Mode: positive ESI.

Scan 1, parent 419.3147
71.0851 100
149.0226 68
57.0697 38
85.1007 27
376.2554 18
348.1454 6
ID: Candidate ion formulas, none certain: C26H43O4+ (score 0.79, explains 77%). Assuming C26H43O4+: main product ions: 149.0226 C8H5O3+, 85.1007 C6H13+, 71.0851 C5H11+, 57.0697 C4H9+. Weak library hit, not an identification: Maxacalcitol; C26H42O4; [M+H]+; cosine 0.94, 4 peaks. Retention 19.7 min.

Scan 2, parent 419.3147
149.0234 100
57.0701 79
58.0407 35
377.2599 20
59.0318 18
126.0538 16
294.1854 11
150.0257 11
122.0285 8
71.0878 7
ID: Assigned ions: 149.0234 C8H5O3+, 57.0701 C4H9+. Ion C26H43O4+, likely [M+H]+ of C26H42O4; structure open. Class: Benzene and substituted derivatives. (p = 0.86). Retention 19.7 min.
Possible structures for C26H42O4 [M+H]+ (probability): 4% Octyl decyl phthalate, CCCCCCCCCCOC(=O)c1ccccc1C(=O)OCCCCCCCC | 4% Diisononyl phthalate, CC(C)CCCCCCOC(=O)c1ccccc1C(=O)OCCCCCCC(C)C | 3% 2-(16-methylheptadecoxycarbonyl)benzoic acid, CC(C)CCCCCCCCCCCCCCCOC(=O)c1ccccc1C(=O)O | 89% none of these

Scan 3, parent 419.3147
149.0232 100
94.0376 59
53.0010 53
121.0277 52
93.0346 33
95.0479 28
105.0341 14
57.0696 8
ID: Ion C26H43O4+, likely [M+H]+ of C26H42O4; structure open. Retention 19.7 min.

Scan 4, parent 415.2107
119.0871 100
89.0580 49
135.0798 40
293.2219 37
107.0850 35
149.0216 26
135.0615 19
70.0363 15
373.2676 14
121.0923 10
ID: Assigned ions: 135.0798 C9H11O+, 107.0850 C8H11+. The ion is C24H31O6+. Much of the strong signal is not assigned to this ion. Retention 19.7 min.

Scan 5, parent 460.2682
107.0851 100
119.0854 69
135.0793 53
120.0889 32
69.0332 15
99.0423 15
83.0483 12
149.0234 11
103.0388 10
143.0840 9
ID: The ion is C26H38NO6+. This scan alone may not settle the call. (p = 0.91). Retention 19.7 min.

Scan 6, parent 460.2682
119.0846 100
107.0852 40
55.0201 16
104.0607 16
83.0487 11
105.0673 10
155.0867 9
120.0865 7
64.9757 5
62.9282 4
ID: The ion is C26H38NO6+. This scan alone may not settle the call. (p = 0.91). Retention 19.7 min.

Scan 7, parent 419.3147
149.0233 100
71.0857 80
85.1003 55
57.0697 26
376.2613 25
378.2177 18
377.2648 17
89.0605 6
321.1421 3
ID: Candidate ion formulas, none certain: C26H43O4+ (score 0.82, explains 79%). Top candidate: [M+H]+ of C26H42O4. Assuming C26H43O4+: fragments: 149.0233 C8H5O3+, 85.1003 C6H13+, 71.0857 C5H11+. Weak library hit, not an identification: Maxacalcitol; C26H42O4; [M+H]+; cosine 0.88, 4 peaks. Retention 19.7 min.

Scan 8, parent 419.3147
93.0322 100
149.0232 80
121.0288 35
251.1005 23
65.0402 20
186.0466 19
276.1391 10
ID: The ion is C26H43O4+. This scan alone may not settle the call. Retention 19.7 min.

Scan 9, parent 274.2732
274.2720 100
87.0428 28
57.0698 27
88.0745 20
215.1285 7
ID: Tentative composition C16H36NO2+. Retention 19.7 min.

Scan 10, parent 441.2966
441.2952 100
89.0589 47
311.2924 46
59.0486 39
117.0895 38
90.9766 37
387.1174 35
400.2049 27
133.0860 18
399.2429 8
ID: [M+Na]+ of C26H42O4; a weak lead is Diisononyl phthalate, CC(C)CCCCCCOC(=O)c1ccccc1C(=O)OCCCCCCC(C)C or something close to it. Another ion of the same compound would help confirm this. (p = 0.54). Retention 19.8 min.

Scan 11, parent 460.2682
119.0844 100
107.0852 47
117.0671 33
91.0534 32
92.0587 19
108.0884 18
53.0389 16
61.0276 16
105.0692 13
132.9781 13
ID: The ion is C26H38NO6+. This scan alone may not settle the call. (p = 0.91). Retention 19.8 min.

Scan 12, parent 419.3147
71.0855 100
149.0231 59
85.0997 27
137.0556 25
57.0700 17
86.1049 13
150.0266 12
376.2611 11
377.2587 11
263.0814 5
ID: Fragments with one fitting formula: 71.0855 C5H11+, 57.0700 C4H9+. Candidate ion formulas, none certain: C26H43O4+ (score 0.33, explains 53%). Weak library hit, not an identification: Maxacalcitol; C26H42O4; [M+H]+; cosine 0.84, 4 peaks. Retention 19.8 min.

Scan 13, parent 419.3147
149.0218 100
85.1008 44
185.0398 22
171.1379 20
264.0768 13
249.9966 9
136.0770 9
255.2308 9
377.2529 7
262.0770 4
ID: Peaks explained: 255.2308 C16H31O2+, 171.1379 C10H19O2+, 85.1008 C6H13+. The ion is C26H43O4+. Retention 19.8 min.

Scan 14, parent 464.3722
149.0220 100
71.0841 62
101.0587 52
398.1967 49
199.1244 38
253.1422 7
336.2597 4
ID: Fragment formulas: 253.1422 C14H21O4+, 101.0587 C5H9O2+. Tentative composition C28H50NO4+. Retention 19.8 min.

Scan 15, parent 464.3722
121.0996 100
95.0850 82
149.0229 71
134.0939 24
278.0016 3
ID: Peaks explained: 149.0229 C8H5O3+, 95.0850 C7H11+. Tentative composition C28H50NO4+. (p = 0.62). Retention 19.8 min.
Possible structures for C28H46O4 [M+NH4]+ (probability): 18% CCCC(C)C1OC1CC(C)C=CC=C(C)C1OC(=O)CC(O)CCC(C)CC=CC1C | 4% 3-Dehydroteasterone, CC(C)C(C)C(O)C(O)C(C)C1CCC2C3CC(=O)C4CC(=O)CCC4(C)C3CCC12C | 78% none of these

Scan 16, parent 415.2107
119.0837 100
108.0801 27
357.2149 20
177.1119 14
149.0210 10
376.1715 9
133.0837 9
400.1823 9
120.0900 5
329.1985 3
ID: Tentative composition C24H31O6+. This scan alone may not settle the call. Much of the strong signal is not assigned to this ion. Retention 19.8 min.

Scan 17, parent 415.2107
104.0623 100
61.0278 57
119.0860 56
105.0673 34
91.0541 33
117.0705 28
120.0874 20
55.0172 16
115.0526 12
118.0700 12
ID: Main product ions: 119.0860 C9H11+, 91.0541 C7H7+, 61.0278 C2H5O2+. Ion C24H31O6+, likely [M+H]+ of C24H30O6; structure open. (p = 0.76). Retention 19.8 min.

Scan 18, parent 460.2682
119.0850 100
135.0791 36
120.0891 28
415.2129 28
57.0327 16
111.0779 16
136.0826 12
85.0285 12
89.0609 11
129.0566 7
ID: Tentative composition C27H34N5O2+. This scan alone may not settle the call. (p = 0.80). Retention 19.8 min.

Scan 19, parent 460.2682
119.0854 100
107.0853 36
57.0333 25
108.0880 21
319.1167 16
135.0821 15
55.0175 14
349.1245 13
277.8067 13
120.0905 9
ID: The ion is C26H38NO6+. This scan alone may not settle the call. (p = 0.91). Retention 19.8 min.

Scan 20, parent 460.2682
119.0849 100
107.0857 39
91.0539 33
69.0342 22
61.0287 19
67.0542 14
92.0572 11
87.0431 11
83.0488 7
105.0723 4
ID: The ion is C26H38NO6+. This scan alone may not settle the call. (p = 0.91). Retention 19.8 min.

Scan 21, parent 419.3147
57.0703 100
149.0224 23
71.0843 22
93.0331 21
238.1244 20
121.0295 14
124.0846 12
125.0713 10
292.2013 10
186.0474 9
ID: Ion C26H43O4+, likely [M+H]+ of C26H42O4; structure open. Class: Benzene and substituted derivatives. This scan alone may not settle the call. (p = 0.80). Retention 19.8 min.
Possible structures for C26H42O4 [M+H]+ (probability): 15% Octyl decyl phthalate, CCCCCCCCCCOC(=O)c1ccccc1C(=O)OCCCCCCCC | 8% Diisononyl phthalate, CC(C)CCCCCCOC(=O)c1ccccc1C(=O)OCCCCCCC(C)C | 7% Dinonyl phthalate, CCCCCCCCCOC(=O)c1ccccc1C(=O)OCCCCCCCCC | 5% 1-O-heptyl 2-O-undecyl benzene-1,2-dicarboxylate, CCCCCCCCCCCOC(=O)c1ccccc1C(=O)OCCCCCCC | 4% 2-octadecoxycarbonylbenzoic acid, CCCCCCCCCCCCCCCCCCOC(=O)c1ccccc1C(=O)O | 61% none of these

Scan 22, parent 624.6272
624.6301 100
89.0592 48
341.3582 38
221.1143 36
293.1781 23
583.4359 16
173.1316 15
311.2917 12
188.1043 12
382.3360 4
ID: The ion is C40H82NO3+. This scan alone may not settle the call. Retention 19.8 min.

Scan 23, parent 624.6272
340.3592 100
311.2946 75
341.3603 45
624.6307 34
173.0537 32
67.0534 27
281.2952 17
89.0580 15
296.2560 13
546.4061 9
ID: The ion is C40H82NO3+. This scan alone may not settle the call. Retention 19.8 min.

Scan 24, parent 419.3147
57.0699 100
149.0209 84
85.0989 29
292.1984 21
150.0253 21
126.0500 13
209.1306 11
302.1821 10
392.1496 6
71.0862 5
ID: The ion is C26H43O4+. This scan alone may not settle the call. Much of the strong signal is not assigned to this ion. Retention 19.8 min.

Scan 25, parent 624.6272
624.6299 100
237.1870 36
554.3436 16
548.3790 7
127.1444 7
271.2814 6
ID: Tentative composition C40H82NO3+. This scan alone may not settle the call. Retention 19.8 min.

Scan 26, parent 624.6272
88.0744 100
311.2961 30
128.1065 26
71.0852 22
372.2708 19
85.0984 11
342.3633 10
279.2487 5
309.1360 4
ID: Tentative composition C40H82NO3+. Retention 19.8 min.

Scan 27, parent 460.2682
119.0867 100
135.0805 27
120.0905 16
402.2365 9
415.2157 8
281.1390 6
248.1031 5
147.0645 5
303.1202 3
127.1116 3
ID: Tentative composition C26H38NO6+. This scan alone may not settle the call. Retention 19.8 min.

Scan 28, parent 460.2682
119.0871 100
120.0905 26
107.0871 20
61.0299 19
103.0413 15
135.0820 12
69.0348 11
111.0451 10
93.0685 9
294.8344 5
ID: The ion is C26H38NO6+. This scan alone may not settle the call. Much of the strong signal is not assigned to this ion. Retention 19.9 min.

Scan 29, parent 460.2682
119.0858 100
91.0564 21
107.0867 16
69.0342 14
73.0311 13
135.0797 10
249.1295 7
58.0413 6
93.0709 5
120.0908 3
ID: The ion is C26H38NO6+. This scan alone may not settle the call. (p = 0.90). Retention 19.9 min.

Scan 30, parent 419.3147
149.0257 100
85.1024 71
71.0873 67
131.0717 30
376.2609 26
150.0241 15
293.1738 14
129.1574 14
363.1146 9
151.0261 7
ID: The ion is C26H43O4+. This scan alone may not settle the call. Much of the strong signal is not assigned to this ion. Retention 19.9 min.

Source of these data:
Organism: Tolypocladium inflatum
Mass spectrometer: 6545 Q-TOF LC/MS
Preparation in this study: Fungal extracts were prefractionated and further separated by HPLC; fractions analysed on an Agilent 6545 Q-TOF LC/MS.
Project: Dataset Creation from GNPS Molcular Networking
